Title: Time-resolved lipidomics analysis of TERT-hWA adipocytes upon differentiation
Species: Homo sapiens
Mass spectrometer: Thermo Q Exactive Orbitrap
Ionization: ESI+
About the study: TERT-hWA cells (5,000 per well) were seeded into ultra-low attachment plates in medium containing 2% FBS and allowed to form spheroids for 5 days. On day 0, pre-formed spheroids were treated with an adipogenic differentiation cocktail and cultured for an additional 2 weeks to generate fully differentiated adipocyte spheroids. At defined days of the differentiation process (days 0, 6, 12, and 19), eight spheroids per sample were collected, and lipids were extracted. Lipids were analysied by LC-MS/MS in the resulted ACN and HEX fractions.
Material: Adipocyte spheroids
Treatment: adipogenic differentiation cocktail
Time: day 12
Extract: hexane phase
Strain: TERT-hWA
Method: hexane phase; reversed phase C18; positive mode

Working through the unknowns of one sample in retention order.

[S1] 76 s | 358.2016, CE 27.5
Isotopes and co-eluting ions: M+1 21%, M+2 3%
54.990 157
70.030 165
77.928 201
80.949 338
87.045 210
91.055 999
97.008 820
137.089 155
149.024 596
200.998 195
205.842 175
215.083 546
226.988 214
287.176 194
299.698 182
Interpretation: Best ion formula, uncertain: C21H28NO4+. Some main peaks are unassigned, so the spectrum may be mixed.

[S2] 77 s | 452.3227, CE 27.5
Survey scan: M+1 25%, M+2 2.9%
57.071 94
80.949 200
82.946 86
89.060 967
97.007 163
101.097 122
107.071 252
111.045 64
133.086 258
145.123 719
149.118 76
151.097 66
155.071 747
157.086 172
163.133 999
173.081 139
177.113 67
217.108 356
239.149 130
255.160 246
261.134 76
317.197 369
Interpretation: Likely Bis[2-(2-butoxyethoxy)ethyl] hexandioate, CCCCOCCOCCOC(=O)CCCCC(=O)OCCOCCOCCCC (C22H42O8, [M+NH4]+).
Peaks:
239.149 = C10H23O6+
217.108 = C10H17O5+
177.113 = C8H17O4+
173.081 = C8H13O4+
163.133 = C8H19O3+
157.086 = C8H13O3+
155.071 = C8H11O3+
151.097 = C6H15O4+
149.118 = C7H17O3+
145.123 = C8H17O2+
133.086 = C6H13O3+
111.045 = C6H7O2+
107.071 = C4H11O3+
101.097 = C6H13O+
89.060 = C4H9O2+
57.071 = C4H9+
Possible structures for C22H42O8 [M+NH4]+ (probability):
Bis[2-(2-butoxyethoxy)ethyl] hexandioate, CCCCOCCOCCOC(=O)CCCCC(=O)OCCOCCOCCCC (71%)
none of these (29%)

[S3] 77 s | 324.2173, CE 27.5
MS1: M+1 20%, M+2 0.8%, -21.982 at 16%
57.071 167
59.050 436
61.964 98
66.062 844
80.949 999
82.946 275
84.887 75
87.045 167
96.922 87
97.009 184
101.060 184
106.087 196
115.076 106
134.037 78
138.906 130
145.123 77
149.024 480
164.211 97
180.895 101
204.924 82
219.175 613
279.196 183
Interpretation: C18H30NO4+; most likely C18H26O4 as [M+NH4]+. No structure assigned. Some main peaks are unassigned, so the spectrum may be mixed.

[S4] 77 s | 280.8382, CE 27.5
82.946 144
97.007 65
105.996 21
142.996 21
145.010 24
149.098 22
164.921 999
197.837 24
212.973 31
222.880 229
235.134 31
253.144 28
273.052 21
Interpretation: Reads as inorganic or metal-containing ion. The spectrum may be mixed.

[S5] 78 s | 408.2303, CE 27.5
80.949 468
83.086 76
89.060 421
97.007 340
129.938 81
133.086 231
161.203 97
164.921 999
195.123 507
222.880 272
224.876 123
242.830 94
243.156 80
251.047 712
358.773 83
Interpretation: Low-mass fragments fit 133.086 C6H13O3+, 89.060 C4H9O2+, 83.086 C6H11+. No confident formula. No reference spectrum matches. The spectrum may be mixed.

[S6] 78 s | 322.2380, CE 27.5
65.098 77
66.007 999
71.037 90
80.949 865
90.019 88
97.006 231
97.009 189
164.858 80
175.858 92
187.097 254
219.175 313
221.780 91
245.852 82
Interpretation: Best ion formula, uncertain: C19H32NO3+. This scan alone may not settle the call. Some main peaks are unassigned, so the spectrum may be mixed. The spectrum may be mixed.

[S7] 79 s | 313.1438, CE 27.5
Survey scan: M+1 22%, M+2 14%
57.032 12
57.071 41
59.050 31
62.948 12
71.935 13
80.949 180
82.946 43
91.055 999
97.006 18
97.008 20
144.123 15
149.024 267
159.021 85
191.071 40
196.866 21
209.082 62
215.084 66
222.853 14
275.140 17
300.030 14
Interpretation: [M+H]+ of C19H20O4; probably Benzyl butyl phthalate, CCCCOC(=O)c1ccccc1C(=O)OCc1ccccc1 or a near isomer. Class: Benzene and substituted derivatives.
Peaks:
209.082 = C11H13O4+
191.071 = C11H11O3+
149.024 = C8H5O3+
91.055 = C7H7+
57.071 = C4H9+
Possible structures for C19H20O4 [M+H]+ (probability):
Benzyl butyl phthalate, CCCCOC(=O)c1ccccc1C(=O)OCc1ccccc1 (82%)
none of these (18%)

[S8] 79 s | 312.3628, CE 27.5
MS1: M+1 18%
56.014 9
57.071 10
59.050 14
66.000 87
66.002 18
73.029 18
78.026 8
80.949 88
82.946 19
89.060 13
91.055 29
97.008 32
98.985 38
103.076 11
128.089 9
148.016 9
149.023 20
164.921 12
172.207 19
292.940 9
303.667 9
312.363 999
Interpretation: Best ion formula, uncertain: C21H46N+. This spectrum alone may not be enough to confirm it.

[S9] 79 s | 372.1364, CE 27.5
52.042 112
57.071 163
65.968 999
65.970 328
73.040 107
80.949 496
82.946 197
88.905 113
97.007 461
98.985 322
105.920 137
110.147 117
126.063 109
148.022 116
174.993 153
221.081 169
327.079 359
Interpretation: Neutral losses: C2H7N to 327.079. Low-mass fragments fit 73.040 C2H5N2O+, 57.071 C4H9+. No confident formula. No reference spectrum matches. The spectrum may be mixed.

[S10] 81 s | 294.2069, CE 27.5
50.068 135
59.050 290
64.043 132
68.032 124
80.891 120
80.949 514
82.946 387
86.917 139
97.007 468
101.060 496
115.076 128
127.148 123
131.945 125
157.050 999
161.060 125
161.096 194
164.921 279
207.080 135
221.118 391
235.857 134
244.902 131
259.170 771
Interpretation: C17H28NO3+; most likely C17H24O3 as [M+NH4]+. No structure assigned. Some main peaks are unassigned, so the spectrum may be mixed. The spectrum may be mixed.

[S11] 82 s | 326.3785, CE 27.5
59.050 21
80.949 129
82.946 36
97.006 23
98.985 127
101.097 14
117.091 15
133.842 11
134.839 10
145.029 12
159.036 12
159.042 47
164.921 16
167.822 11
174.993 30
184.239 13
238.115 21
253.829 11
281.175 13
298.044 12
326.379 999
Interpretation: Low-mass fragments fit 117.091 C6H13O2+, 101.097 C6H13O+, 59.050 C3H7O+. No confident formula. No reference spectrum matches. The spectrum may be mixed.

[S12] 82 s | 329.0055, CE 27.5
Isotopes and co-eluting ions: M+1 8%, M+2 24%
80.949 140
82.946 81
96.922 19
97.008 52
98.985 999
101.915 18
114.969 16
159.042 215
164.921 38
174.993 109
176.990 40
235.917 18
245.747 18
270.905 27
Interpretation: Best ion formula, uncertain: C9H19Cl3O4P+. The selected precursor is its M+2 isotope peak.

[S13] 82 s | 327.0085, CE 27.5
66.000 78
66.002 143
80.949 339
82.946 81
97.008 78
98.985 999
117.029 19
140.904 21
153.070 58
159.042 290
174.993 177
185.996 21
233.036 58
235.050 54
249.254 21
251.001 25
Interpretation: Best ion formula, uncertain: C9H19Cl3O4P+. The spectrum may be mixed.

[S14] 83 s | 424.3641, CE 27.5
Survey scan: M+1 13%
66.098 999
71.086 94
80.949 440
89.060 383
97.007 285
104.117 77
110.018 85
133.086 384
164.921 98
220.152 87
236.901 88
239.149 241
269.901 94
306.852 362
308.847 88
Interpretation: The ion is C22H50NO6+. Some main peaks are unassigned, so the spectrum may be mixed.

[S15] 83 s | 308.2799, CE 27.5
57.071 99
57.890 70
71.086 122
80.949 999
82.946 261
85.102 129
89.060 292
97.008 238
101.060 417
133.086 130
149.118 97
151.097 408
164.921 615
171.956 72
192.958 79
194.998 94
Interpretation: C16H38NO4+; most likely C16H34O4 as [M+NH4]+. No structure assigned. Some main peaks are unassigned, so the spectrum may be mixed. The spectrum may be mixed.

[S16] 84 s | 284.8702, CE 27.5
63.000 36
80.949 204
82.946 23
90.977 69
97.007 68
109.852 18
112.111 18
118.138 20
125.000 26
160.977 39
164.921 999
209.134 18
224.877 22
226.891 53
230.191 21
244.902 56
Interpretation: Reads as inorganic or metal-containing ion. The spectrum may be mixed.

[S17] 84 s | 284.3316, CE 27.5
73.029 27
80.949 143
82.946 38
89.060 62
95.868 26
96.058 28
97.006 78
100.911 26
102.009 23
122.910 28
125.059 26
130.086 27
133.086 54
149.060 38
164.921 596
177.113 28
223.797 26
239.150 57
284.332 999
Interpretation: Best ion formula, uncertain: C19H42N+. This spectrum alone may not be enough to confirm it. The spectrum may be mixed.

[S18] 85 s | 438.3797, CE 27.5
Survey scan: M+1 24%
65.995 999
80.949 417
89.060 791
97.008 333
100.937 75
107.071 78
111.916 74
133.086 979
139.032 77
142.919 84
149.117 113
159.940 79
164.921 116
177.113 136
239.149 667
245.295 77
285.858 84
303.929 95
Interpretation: C23H52NO6+; most likely C23H48O6 as [M+NH4]+. No structure assigned. Class: Organooxygen compounds. This scan alone may not settle the call.
Peaks:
239.149 = C10H23O6+
149.117 = C7H17O3+
107.071 = C4H11O3+
Possible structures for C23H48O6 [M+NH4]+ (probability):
2-[2-[2-[2-(2-tridecoxyethoxy)ethoxy]ethoxy]ethoxy]ethanol, CCCCCCCCCCCCCOCCOCCOCCOCCOCCO (25%)
CCCCCCCCCCCC(C)OCCOCCOCCOCCOCCO (in silico) (4%)
none of these (71%)

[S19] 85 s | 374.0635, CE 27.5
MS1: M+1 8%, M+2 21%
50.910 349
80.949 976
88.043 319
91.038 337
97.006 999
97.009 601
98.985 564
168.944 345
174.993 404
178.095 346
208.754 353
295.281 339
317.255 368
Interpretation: Reads as inorganic or metal-containing ion. This scan alone may not settle the call.

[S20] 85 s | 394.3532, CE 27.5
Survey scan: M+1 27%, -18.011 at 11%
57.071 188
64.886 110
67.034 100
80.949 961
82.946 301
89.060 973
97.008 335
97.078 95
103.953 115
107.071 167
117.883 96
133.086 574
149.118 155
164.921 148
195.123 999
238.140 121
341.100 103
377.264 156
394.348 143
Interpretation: C21H48NO5+; most likely C21H44O5 as [M+NH4]+. No structure assigned. Class: Organooxygen compounds.
Peaks:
195.123 = C8H19O5+
149.118 = C7H17O3+
107.071 = C4H11O3+
57.071 = C4H9+
Possible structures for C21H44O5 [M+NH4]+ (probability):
2-[2-[2-(2-tridecoxyethoxy)ethoxy]ethoxy]ethanol, CCCCCCCCCCCCCOCCOCCOCCOCCO (23%)
CCCCCCCCCCCC(C)OCCOCCOCCOCCO (in silico) (4%)
none of these (73%)

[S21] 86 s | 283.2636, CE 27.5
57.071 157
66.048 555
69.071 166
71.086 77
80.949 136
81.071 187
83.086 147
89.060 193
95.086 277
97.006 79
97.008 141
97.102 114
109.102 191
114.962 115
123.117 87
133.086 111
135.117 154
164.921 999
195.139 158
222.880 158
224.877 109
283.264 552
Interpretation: The ion is C18H35O2+. This scan alone may not settle the call. Some main peaks are unassigned, so the spectrum may be mixed. The spectrum may be mixed.

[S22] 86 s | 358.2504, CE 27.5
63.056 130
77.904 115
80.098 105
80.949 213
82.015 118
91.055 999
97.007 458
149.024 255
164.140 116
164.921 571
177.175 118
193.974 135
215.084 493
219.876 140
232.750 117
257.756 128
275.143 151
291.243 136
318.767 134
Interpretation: Best ion formula, uncertain: C19H34NO5+. The selected precursor is its M+2 isotope peak. The spectrum may be mixed.
